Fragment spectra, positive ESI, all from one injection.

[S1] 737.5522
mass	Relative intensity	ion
554.488	0.17
678.486	0.26	C37H70NNaO6P+
737.554	1.00	C40H79N2NaO6P+ (precursor)
ID: Likely formula C40H79N2O6P ([M+Na]+, ion C40H79N2NaO6P+). tR 5.7 min.

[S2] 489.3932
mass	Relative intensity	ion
131.087	0.08
137.096	0.06	C9H13O+
149.093	0.07
165.097	0.08
177.090	0.21	C11H13O2+
191.140	0.04
233.151	0.10
247.175	0.08
331.261	0.06	C22H35O2+
401.374	0.05
411.363	0.07	C29H47O+
429.370	0.62	C29H49O2+
472.328	0.06
489.392	1.00	C31H53O4+ (precursor)
ID: The ion is C31H53O4+. This scan alone may not settle the call. tR 5.7 min.

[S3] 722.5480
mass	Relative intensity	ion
184.073	0.03
280.258	0.02
346.009	0.01
462.796	0.01
502.497	0.08
520.509	0.07	C34H66NO2+
521.523	0.01
638.435	0.01
682.451	0.02
693.008	0.06
693.512	0.01
720.218	0.01
720.250	0.01
722.547	1.00	C40H78NNaO6P+ (precursor)
ID: Ion formula probably C40H78NNaO6P+. This ion alone may not settle the call. tR 5.8 min.

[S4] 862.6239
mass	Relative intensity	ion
252.267	0.02
264.268	0.26	C18H34N+
282.277	0.03
490.493	0.02
502.496	0.12	C34H64NO+
504.510	0.02
518.862	0.01
520.509	0.90	C34H66NO2+
538.518	0.15	C34H68NO3+
682.565	0.05	C40H76NO7+
700.572	0.01
802.543	0.02
844.615	1.00	C46H86NO12+
862.623	0.99	C46H88NO13+ (precursor)
ID: Tentatively the lipid Hex2Cer 34:1;O2 (C46H87NO13, [M+H]+). tR 5.9 min.

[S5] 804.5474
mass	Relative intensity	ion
146.980	0.01
184.072	0.02
599.507	0.02
621.486	0.12
745.479	0.14	C41H71NaO8P+
804.551	1.00	C44H80NNaO8P+ (precursor)
ID: Likely formula C44H80NO8P ([M+Na]+, ion C44H80NNaO8P+). Likely class: Glycerophospholipids. tR 6.0 min.

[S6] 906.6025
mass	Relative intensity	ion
184.074	0.05
341.306	0.03
625.503	0.02
629.548	1.00	C41H73O4+
649.313	0.03
806.562	0.23
806.604	0.02
806.639	0.02
807.526	0.03
807.581	0.15
846.526	0.06
862.530	0.03
884.554	0.02
889.580	0.11	C47H86O13P+
ID: Ion formula probably C47H89NO13P+. tR 6.1 min.

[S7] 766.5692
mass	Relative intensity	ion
184.074	0.13	C5H15NO4P+
579.534	0.04	C37H71O4+
580.538	0.07
581.541	0.24
623.511	0.02
624.507	0.02
625.508	0.25
749.551	0.01
758.580	0.02
766.569	1.00	C44H81NO7P+ (precursor)
ID: Ion formula probably C44H81NO7P+. tR 6.3 min.

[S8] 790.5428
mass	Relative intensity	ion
184.072	1.00	C5H15NO4P+
550.329	0.04	C30H49NO6P+
605.548	0.06	C39H73O4+
649.517	0.65	C43H69O4+
788.050	0.03
ID: Ion formula probably C45H77NO8P+. tR 6.4 min.

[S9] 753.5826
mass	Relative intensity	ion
548.539	0.01
570.522	0.18
580.539	0.05
694.516	0.27	C38H74NNaO6P+
753.589	1.00	C41H83N2NaO6P+ (precursor)
ID: Likely formula C41H83N2O6P ([M+Na]+, ion C41H83N2NaO6P+). tR 6.5 min.

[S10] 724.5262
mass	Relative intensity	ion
119.088	0.01
203.182	0.01
266.284	0.01
269.228	0.01
279.268	0.01
330.279	0.01
361.274	0.35	C23H37O3+
364.262	0.21
438.300	0.01	C21H45NO6P+
484.282	0.03	C25H43NO6P+
583.510	0.11	C39H67O3+
706.509	0.01
722.191	0.01
724.528	1.00	C41H75NO7P+ (precursor)
ID: Tentatively the lipid PE O-36:5 (C41H74NO7P, [M+H]+). tR 6.7 min.

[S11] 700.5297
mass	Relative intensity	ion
263.237	0.01
266.284	0.01
279.269	0.01
311.259	0.01
313.278	0.01
336.213	0.01
337.274	0.41	C21H37O3+
364.262	0.19
460.285	0.02	C23H43NO6P+
559.507	0.09	C37H67O3+
602.520	0.01
682.515	0.02	C39H73NO6P+
698.305	0.01
700.524	1.00	C39H75NO7P+ (precursor)
ID: Tentatively the lipid PE O-34:3 (C39H74NO7P, [M+H]+). tR 6.8 min.

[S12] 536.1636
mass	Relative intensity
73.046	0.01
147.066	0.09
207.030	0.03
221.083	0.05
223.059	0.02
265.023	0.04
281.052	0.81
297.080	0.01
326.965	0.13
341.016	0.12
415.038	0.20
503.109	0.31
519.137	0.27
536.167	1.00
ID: Reads as siloxane background ion. tR 6.9 min.

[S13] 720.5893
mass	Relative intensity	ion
124.999	0.01
184.072	0.26	C5H15NO4P+
579.534	0.19	C37H71O4+
718.288	0.01
720.587	1.00	C40H83NO7P+ (precursor)
ID: Likely formula C40H82NO7P ([M+H]+, ion C40H83NO7P+). tR 7.1 min.

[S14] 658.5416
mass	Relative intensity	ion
171.117	0.02
199.143	0.02
203.177	0.03
259.244	0.03
269.224	0.08	C20H29+
285.223	0.02
287.234	0.08
337.273	0.75	C21H37O3+
339.287	0.21	C21H39O3+
361.275	0.14	C23H37O3+
623.487	0.10
623.511	0.20
641.514	0.43	C41H69O5+
658.539	1.00	C41H72NO5+ (precursor)
ID: Ion formula probably C41H72NO5+. tR 7.2 min.

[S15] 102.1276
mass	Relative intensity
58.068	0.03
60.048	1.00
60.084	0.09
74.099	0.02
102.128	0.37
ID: Ion formula probably C6H16N+. Some main peaks are unassigned, so the spectrum may be mixed. tR 7.4 min.

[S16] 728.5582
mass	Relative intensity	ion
263.255	0.01
294.311	0.02
306.279	0.01
307.295	0.01
337.274	0.39	C21H37O3+
339.290	0.03	C21H39O3+
390.270	0.01
392.291	0.19	C20H43NO4P+
448.320	0.01
460.275	0.03
466.329	0.02	C23H49NO6P+
587.540	0.09	C39H71O3+
710.543	0.02	C41H77NO6P+
728.558	1.00	C41H79NO7P+ (precursor)
ID: Tentatively the lipid PE O-36:3 (C41H78NO7P, [M+H]+). tR 7.4 min.

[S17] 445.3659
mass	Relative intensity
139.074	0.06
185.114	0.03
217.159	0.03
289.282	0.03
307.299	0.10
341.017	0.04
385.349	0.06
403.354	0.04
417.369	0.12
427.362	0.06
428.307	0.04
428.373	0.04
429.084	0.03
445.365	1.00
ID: Ion formula probably C29H49O3+. This scan alone may not settle the call. tR 7.5 min.

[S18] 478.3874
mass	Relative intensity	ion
88.112	1.00	C5H14N+
162.943	0.03
207.039	0.05
370.152	0.05
371.109	0.03
419.315	0.05	C26H43O4+
ID: Ion formula probably C29H52NO4+. This scan alone may not settle the call. tR 7.6 min.

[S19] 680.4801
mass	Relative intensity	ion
383.139	0.02
439.203	0.06	C26H32O4P+
495.266	0.22	C30H40O4P+
551.329	0.27	C34H48O4P+
607.390	0.36	C38H56O4P+
663.453	1.00	C42H64O4P+
680.480	0.14	C42H67NO4P+ (precursor)
ID: [M+NH4]+ of C42H63O4P, probably Tris(2,4-di-tert-butylphenyl)phosphate, CC(C)(C)c1ccc(OP(=O)(Oc2ccc(C(C)(C)C)cc2C(C)(C)C)Oc2ccc(C(C)(C)C)cc2C(C)(C)C)c(C(C)(C)C)c1. Likely class: Organic phosphoric acids and derivatives. tR 7.6 min.
Possible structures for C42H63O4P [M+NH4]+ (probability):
Tris(2,4-di-tert-butylphenyl)phosphate, CC(C)(C)c1ccc(OP(=O)(Oc2ccc(C(C)(C)C)cc2C(C)(C)C)Oc2ccc(C(C)(C)C)cc2C(C)(C)C)c(C(C)(C)C)c1 (0.73)
tris(3,5-ditert-butylphenyl) phosphate, CC(C)(C)c1cc(OP(=O)(Oc2cc(C(C)(C)C)cc(C(C)(C)C)c2)Oc2cc(C(C)(C)C)cc(C(C)(C)C)c2)cc(C(C)(C)C)c1 (0.04)
other (0.23)

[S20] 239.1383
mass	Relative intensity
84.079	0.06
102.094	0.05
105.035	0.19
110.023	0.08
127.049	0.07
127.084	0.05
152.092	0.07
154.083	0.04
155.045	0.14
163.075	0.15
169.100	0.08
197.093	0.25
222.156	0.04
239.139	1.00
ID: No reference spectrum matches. No formula scored well. Small ions: 110.023 C5H4NO2+. tR 7.7 min.

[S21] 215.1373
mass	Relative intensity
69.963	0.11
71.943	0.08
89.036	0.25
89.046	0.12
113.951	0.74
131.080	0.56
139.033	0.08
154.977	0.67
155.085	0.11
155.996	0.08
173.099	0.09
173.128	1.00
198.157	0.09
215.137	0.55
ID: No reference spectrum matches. No formula scored well. Small ions: 131.080 C5H11N2O2+. tR 7.7 min.

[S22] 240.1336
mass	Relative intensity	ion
84.086	0.06
85.040	0.43	C3H5N2O+
114.027	0.04
127.050	0.04	C5H7N2O2+
127.086	0.55	C6H11N2O+
149.025	0.08
155.117	0.03	C8H15N2O+
156.048	0.03
156.074	0.06
171.079	0.03
181.101	0.03
198.086	0.04	C8H12N3O3+
198.146	0.06
240.134	1.00	C11H18N3O3+ (precursor)
ID: Ion formula probably C11H18N3O3+. tR 7.7 min.

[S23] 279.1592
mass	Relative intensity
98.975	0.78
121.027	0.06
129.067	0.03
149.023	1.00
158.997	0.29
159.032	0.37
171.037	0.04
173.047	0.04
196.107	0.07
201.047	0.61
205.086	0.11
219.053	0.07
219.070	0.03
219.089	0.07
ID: Reads as calcium adduct ion (CaC10H27N2O4+). tR 7.7 min.

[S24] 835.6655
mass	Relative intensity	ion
652.599	0.13
776.592	0.23	C44H84NNaO6P+
835.664	1.00	C47H93N2NaO6P+ (precursor)
ID: Lipid SM 42:2;O2 (C47H93N2O6P, [M+Na]+); chains and positions are not fixed. tR 7.7 min.

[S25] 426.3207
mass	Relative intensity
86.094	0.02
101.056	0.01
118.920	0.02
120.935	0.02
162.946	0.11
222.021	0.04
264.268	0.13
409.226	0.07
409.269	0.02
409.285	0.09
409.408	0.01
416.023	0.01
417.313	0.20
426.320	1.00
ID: Ion formula probably C24H44NO5+. This scan alone may not settle the call. tR 7.7 min.

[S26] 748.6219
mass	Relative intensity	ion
184.072	0.22	C9H12O4+•
510.413	0.01
607.570	0.10
748.621	1.00	C42H87NO7P+ (precursor)
ID: Ion formula probably C42H87NO7P+. Likely class: Glycerophospholipids. tR 7.8 min.

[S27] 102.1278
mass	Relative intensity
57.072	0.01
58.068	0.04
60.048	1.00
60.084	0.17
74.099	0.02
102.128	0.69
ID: Ion formula probably C6H16N+. Some main peaks are unassigned, so the spectrum may be mixed. tR 7.9 min.

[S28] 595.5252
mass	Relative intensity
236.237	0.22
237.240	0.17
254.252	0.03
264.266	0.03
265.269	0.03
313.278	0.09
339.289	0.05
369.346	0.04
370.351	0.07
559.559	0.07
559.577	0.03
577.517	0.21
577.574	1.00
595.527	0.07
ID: Ion formula probably C37H71O5+. Some main peaks are unassigned, so the spectrum may be mixed. tR 8.0 min.

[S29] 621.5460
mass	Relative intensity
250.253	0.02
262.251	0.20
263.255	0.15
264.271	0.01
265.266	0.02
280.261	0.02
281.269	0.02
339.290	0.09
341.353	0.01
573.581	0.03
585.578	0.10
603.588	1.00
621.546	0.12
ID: Ion formula probably C39H73O5+. Some main peaks are unassigned, so the spectrum may be mixed. tR 8.1 min.

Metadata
Source: Homo sapiens
Study design: Obese subfertile women underwent a very low energy diet with liquid meal replacement or standard dietary counseling and education. Plasma was profiled before and after the intervention to assess metabolic effects of weight reduction.
Material: plasma
Title: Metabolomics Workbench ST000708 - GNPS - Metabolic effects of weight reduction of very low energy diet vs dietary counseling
